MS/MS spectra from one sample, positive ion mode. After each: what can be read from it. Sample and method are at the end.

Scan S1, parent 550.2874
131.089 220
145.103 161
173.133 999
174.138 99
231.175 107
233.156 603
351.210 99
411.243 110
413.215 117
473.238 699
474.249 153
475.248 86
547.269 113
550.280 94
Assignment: Ion formula probably C25H44NO12+. This scan alone may not settle the call. (p = 0.82). Observed at 5.1 min.

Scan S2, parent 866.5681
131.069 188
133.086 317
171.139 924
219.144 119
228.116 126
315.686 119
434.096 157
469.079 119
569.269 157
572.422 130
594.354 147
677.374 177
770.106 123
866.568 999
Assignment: Ion formula probably C40H84NO18+. This scan alone may not settle the call. Observed at 5.1 min.

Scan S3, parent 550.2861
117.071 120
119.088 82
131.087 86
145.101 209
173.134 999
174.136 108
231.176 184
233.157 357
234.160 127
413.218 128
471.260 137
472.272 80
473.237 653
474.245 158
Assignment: Ion formula probably C25H44NO12+. This scan alone may not settle the call. (p = 0.90). Observed at 5.1 min.

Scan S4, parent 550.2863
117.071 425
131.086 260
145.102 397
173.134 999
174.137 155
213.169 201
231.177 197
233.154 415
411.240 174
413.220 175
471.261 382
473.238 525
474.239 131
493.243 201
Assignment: Ion formula probably C25H44NO12+. This scan alone may not settle the call. (p = 0.90). Observed at 5.1 min.

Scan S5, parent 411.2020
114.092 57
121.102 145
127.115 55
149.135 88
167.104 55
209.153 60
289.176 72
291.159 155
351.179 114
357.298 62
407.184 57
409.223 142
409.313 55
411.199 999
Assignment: Ion formula probably C19H32NaO8+. This scan alone may not settle the call. Observed at 5.1 min.

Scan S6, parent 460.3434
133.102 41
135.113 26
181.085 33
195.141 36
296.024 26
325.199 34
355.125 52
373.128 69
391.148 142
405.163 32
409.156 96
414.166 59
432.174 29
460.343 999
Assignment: Low-mass fragments fit 135.113 C5H15N2O2+. Observed at 5.2 min.

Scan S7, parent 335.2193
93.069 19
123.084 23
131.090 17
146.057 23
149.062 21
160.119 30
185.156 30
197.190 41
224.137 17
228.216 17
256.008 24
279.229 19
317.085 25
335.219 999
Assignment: Ion formula probably C18H32NaO4+. This scan alone may not settle the call. Observed at 5.2 min.

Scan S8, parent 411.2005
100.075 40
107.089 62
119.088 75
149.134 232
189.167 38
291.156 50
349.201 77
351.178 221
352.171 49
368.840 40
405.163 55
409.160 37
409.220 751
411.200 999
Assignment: C19H32NaO8+; most likely C19H32O8 as [M+Na]+. No structure assigned. Observed at 5.2 min.

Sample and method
Organism: Homo sapiens
Instrument: maXis
Study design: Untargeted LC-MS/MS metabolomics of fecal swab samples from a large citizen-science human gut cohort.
Material: feces
Extract: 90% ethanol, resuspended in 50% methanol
Title: AmericanGut3K dataset
Keywords: Fecal
